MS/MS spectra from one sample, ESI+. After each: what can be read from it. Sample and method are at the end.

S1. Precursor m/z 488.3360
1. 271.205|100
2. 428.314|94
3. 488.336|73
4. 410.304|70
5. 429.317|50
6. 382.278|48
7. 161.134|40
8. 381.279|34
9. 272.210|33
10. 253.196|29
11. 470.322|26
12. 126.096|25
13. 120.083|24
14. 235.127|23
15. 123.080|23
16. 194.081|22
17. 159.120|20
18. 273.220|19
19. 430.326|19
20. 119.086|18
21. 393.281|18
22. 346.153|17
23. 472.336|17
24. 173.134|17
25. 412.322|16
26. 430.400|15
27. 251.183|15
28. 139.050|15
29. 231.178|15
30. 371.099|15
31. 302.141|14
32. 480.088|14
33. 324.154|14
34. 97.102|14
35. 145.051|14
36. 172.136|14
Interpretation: Best ion formula, uncertain: C29H46NO5+. RT 6.5 min.
Peak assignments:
  488.336 C29H46NO5+ precursor
  470.322 C29H44NO4+
  428.314 C27H42NO3+
  412.322 C27H42NO2+
  410.304 C27H40NO2+
  393.281 C27H37O2+
  382.278 C25H36NO2+
  381.279 C26H37O2+
  302.141 C17H20NO4+
  273.220 C19H29O+
  271.205 C19H27O+
  253.196 C19H25+
  251.183 C12H27O5+
  194.081 C10H12NO3+
  173.134 C13H17+
  161.134 C12H17+
  123.080 C8H11O+
  119.086 C9H11+
  97.102 C7H13+

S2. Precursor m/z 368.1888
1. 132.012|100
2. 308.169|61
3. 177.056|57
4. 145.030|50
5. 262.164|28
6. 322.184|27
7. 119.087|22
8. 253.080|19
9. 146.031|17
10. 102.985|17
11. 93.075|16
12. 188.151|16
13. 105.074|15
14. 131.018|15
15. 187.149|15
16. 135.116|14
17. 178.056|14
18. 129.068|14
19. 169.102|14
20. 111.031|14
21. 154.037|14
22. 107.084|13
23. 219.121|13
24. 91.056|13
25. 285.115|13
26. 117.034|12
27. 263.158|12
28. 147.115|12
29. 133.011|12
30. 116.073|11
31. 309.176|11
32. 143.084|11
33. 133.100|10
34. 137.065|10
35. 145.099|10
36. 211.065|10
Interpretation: Best ion formula, uncertain: C22H26NO4+. A better scan would help confirm this. Some main peaks are unassigned, so the spectrum may be mixed. RT 6.6 min.

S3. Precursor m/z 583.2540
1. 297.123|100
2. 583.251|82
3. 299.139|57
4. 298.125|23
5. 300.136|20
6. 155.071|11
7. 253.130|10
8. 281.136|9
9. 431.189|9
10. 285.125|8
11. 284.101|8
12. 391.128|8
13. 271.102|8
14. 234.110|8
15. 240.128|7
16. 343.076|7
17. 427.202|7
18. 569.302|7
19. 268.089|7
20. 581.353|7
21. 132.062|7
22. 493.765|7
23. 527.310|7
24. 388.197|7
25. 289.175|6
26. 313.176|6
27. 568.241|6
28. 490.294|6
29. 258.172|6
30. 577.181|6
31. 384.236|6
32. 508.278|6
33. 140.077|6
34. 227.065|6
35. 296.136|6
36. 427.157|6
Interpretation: Best ion formula, uncertain: C33H35N4O6+. RT 6.8 min.
Peak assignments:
  583.251 C33H35N4O6+ precursor
  343.076 C20H11N2O4+
  313.176 C15H25N2O5+
  297.123 C17H17N2O3+
  289.175 C13H25N2O5+
  281.136 C15H21O5+
  271.102 C10H15N4O5+
  268.089 C18H10N3+
  258.172 C13H24NO4+
  253.130 C11H17N4O3+
  227.065 C9H11N2O5+
  155.071 C8H11O3+

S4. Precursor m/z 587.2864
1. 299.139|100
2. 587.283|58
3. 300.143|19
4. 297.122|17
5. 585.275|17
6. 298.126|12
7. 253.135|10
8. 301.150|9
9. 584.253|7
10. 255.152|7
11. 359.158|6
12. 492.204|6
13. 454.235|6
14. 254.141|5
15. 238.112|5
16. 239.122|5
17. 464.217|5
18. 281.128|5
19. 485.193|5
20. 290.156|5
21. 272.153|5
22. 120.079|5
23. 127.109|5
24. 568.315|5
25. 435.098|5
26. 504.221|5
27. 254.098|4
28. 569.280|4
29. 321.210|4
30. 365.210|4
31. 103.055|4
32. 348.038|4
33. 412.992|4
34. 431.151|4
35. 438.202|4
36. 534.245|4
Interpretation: Best ion formula, uncertain: C33H39N4O6+. A better scan would help confirm this. RT 6.8 min.
Ranked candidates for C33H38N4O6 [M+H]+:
  CC=C1C(=Cc2[nH]c(C=c3[nH]c(=CC4=NC(=O)C(CC)=C4C)c(C)c3CCC(=O)O)c(CCC(=O)O)c2C)N=C(O)C1C 0.10
  CCC1=C(C)C(C=c2[nH]c(=Cc3[nH]c(C=C4NC(=O)C(C)=C4CC)c(C)c3CCC(=O)O)c(CCC(=O)O)c2C)=NC1=O 0.08
  not listed 0.82
Peak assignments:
  587.283 C33H39N4O6+ precursor
  569.280 C33H37N4O5+
  431.151 C26H23O6+
  359.158 C19H23N2O5+
  301.150 C12H21N4O5+
  299.139 C17H19N2O3+
  290.156 C20H20NO+
  281.128 C17H17N2O2+
  255.152 C16H19N2O+
  254.098 C19H12N+
  253.135 C16H17N2O+
  239.122 C8H19N2O6+
  120.079 C8H10N+
  103.055 C8H7+

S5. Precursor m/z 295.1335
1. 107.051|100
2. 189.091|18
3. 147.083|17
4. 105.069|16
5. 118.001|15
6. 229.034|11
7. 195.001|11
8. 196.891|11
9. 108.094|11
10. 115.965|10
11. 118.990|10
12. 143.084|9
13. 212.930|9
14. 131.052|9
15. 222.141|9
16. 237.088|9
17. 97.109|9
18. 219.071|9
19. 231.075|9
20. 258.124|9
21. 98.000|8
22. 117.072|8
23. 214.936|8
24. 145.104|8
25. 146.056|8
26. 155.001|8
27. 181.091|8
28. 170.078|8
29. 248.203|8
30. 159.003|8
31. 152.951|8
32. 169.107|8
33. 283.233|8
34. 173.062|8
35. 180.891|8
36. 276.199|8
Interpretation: Best ion formula, uncertain: C19H19O3+. A better scan would help confirm this. RT 6.6 min.
Ranked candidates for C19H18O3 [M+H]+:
  1,7-bis(4-hydroxyphenyl)hepta-4E-6E-dien-3-one, O=C(C=CC=Cc1ccc(O)cc1)CCc1ccc(O)cc1 0.16
  not listed 0.84
Peak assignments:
  189.091 C12H13O2+
  143.084 C11H11+
  107.051 C7H7O+
  105.069 C8H9+

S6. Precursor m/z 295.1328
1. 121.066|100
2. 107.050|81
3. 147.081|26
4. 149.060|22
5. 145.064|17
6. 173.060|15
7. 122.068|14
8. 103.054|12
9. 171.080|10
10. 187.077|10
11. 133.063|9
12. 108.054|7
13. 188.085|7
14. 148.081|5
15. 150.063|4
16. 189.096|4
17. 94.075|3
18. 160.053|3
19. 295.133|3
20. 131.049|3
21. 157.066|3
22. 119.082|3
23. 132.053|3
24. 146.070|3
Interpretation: Likely formula C19H18O3 ([M+H]+, ion C19H19O3+). RT 6.8 min.
Peak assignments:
  295.133 C19H19O3+ precursor
  187.077 C12H11O2+
  173.060 C11H9O2+
  171.080 C12H11O+
  149.060 C9H9O2+
  147.081 C10H11O+
  145.064 C10H9O+
  121.066 C8H9O+
  107.050 C7H7O+
  103.054 C8H7+

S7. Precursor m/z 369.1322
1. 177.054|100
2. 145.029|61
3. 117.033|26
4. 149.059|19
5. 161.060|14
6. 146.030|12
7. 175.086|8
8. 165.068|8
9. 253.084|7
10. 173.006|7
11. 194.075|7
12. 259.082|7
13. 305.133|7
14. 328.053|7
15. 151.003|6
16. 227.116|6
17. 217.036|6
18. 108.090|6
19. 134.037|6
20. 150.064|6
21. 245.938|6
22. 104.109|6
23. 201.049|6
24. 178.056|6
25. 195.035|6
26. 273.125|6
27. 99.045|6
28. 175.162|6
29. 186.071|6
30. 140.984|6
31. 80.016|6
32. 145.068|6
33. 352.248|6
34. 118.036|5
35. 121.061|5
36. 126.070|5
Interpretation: Tentatively curcumin, COc1cc(C=CC(=O)CC(=O)C=Cc2ccc(O)c(OC)c2)ccc1O or a related isomer (C21H20O6, [M+H]+). RT 6.3 min.
Peak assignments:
  273.125 C20H17O+
  253.084 C16H13O3+
  177.054 C10H9O3+
  173.006 C6H5O6+
  161.060 C10H9O2+
  149.059 C9H9O2+
  145.029 C9H5O2+
  117.033 C8H5O+
  99.045 C5H7O2+

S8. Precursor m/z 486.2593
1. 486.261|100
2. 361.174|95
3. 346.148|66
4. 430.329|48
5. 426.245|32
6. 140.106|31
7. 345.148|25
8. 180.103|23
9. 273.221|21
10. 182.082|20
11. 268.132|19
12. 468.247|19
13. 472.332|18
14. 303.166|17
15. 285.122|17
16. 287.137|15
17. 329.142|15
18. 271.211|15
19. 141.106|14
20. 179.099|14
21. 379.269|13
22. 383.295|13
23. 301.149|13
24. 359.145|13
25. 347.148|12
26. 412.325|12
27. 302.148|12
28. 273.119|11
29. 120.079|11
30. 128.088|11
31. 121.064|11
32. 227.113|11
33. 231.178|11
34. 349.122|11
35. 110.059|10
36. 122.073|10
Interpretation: Likely formula C26H35N3O6 ([M+H]+, ion C26H36N3O6+). A better scan would help confirm this. RT 6.2 min.
Peak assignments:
  486.261 C26H36N3O6+ precursor
  468.247 C26H34N3O5+
  361.174 C19H25N2O5+
  359.145 C20H23O6+
  347.148 C19H23O6+
  329.142 C19H21O5+
  285.122 C16H17N2O3+
  182.082 C9H12NO3+
  180.103 C10H14NO2+
  140.106 C8H14NO+
  121.064 C8H9O+
  110.059 C6H8NO+

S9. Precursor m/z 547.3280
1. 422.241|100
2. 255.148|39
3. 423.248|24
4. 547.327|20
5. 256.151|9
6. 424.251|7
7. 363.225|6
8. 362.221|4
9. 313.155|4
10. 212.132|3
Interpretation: Likely formula C32H42N4O4 ([M+H]+, ion C32H43N4O4+). RT 6.9 min.
Peak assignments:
  547.327 C32H43N4O4+ precursor
  423.248 C29H31N2O+
  422.241 C25H32N3O3+
  363.225 C20H31N2O4+
  255.148 C16H19N2O+

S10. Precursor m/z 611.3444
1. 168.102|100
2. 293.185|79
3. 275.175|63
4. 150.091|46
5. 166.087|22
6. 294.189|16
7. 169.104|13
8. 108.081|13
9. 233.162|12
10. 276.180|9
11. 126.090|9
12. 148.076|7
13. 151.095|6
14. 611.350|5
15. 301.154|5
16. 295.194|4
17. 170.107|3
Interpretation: Best ion formula, uncertain: C33H47N4O7+. RT 6.5 min.
Peak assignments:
  611.350 C33H47N4O7+ precursor
  233.162 C9H21N4O3+
  168.102 C9H14NO2+
  166.087 C9H12NO2+
  150.091 C9H12NO+
  148.076 C9H10NO+
  126.090 C7H12NO+
  108.081 C7H10N+

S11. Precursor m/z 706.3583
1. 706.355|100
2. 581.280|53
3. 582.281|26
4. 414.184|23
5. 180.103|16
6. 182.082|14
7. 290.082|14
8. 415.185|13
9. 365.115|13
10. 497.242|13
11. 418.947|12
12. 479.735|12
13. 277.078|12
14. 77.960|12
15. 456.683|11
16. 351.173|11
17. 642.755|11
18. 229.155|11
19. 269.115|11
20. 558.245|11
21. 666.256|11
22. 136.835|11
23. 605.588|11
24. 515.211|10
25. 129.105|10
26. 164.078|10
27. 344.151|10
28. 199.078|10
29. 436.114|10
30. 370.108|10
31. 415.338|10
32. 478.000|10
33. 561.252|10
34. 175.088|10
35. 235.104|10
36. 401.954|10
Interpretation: Candidate ion formulas, none certain: C40H52NO10+ (69% of fragment height). RT 6.5 min.

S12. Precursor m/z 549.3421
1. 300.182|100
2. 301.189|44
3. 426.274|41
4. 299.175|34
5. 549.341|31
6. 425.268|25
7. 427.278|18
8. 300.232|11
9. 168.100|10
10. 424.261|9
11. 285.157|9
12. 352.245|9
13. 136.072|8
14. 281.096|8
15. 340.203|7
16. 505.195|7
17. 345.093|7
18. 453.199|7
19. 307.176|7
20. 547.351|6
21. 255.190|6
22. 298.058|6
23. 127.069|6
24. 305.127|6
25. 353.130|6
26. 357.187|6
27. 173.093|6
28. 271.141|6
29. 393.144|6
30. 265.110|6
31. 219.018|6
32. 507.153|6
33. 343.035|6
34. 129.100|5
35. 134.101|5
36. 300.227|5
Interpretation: Likely formula C32H44N4O4 ([M+H]+, ion C32H45N4O4+). A better scan would help confirm this. RT 6.2 min.
Peak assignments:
  549.341 C32H45N4O4+ precursor
  426.274 C25H36N3O3+
  425.268 C27H37O4+
  357.187 C25H25O2+
  352.245 C20H34NO4+
  307.176 C15H23N4O3+
  300.232 C20H30NO+
  300.227 C15H30N3O3+
  281.096 C21H13O+
  265.110 C15H13N4O+
  173.093 C7H13N2O3+
  168.100 C4H14N3O4+
  136.072 C3H10N3O3+

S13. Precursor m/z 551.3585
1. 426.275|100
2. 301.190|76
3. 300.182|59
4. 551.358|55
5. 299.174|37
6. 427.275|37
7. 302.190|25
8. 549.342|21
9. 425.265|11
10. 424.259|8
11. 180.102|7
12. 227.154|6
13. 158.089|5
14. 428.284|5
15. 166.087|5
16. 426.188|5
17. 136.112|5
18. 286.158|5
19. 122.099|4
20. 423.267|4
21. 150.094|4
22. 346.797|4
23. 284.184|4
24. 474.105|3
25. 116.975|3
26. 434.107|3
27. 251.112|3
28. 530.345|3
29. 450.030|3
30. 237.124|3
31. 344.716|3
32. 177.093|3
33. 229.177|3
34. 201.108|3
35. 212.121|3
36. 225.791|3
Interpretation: Best ion formula, uncertain: C32H47N4O4+. RT 6.2 min.
Peak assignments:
  551.358 C32H47N4O4+ precursor
  425.265 C27H37O4+
  302.190 C22H24N+
  227.154 C15H19N2+
  180.102 C10H14NO2+
  166.087 C9H12NO2+
  136.112 C9H14N+

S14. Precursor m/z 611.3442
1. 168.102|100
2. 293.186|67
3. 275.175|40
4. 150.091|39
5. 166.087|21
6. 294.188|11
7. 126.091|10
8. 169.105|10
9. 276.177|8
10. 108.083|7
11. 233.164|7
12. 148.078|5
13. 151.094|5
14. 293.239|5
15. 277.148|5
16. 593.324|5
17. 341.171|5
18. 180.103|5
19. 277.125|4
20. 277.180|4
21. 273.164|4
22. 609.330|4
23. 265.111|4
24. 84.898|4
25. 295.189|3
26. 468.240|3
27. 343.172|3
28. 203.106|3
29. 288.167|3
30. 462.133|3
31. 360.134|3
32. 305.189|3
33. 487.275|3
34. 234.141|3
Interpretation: Likely formula C33H46N4O7 ([M+H]+, ion C33H47N4O7+). Likely class: Tetrapyrroles and derivatives. RT 6.4 min.
Peak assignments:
  341.171 C16H25N2O6+
  293.186 C16H25N2O3+
  277.180 C17H25O3+
  277.125 C19H17O2+
  275.175 C16H23N2O2+
  233.164 C14H21N2O+
  180.103 C10H14NO2+
  168.102 C9H14NO2+
  166.087 C9H12NO2+
  150.091 C9H12NO+
  126.091 C7H12NO+

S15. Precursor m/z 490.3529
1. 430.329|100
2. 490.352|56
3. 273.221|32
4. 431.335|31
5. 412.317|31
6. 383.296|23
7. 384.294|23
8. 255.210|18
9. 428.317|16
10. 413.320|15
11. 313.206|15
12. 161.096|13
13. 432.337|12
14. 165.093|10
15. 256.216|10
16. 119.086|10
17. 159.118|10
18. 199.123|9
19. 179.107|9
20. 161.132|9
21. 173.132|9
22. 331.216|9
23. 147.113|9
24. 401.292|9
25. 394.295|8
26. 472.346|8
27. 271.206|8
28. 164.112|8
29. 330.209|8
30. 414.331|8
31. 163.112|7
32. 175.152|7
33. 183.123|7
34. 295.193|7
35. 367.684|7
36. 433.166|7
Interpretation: Likely formula C29H47NO5 ([M+H]+, ion C29H48NO5+). RT 6.7 min.
Ranked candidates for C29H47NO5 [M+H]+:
  CC(=O)OC1CC(CO)CNC12OC1CC3C4CCC5CC(O)CCC5(C)C4CCC3(C)C1C2C (in silico) 0.15
  CC(=O)OC1CCC2(C)C(CCC3C2CCC2(C)C3CC3OC4(NCC(CO)CC4O)C(C)C32)C1 (in silico) 0.03
  not listed 0.82
Peak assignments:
  490.352 C29H48NO5+ precursor
  472.346 C29H46NO4+
  430.329 C27H44NO3+
  428.317 C27H42NO3+
  394.295 C23H40NO4+
  384.294 C25H38NO2+
  383.296 C26H39O2+
  330.209 C20H28NO3+
  295.193 C17H27O4+
  273.221 C19H29O+
  271.206 C19H27O+
  255.210 C19H27+
  179.107 C11H15O2+
  173.132 C13H17+
  165.093 C10H13O2+
  163.112 C11H15O+
  161.132 C12H17+
  161.096 C11H13O+
  159.118 C12H15+
  119.086 C9H11+

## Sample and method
Species: Homo sapiens
Acquired on: maXis
Study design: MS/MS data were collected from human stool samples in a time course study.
Method: maXis instrument, MS/MS
Material: stool
Title: Human Stool Study from Human Stool
Tags: Human, Time Course, Stool
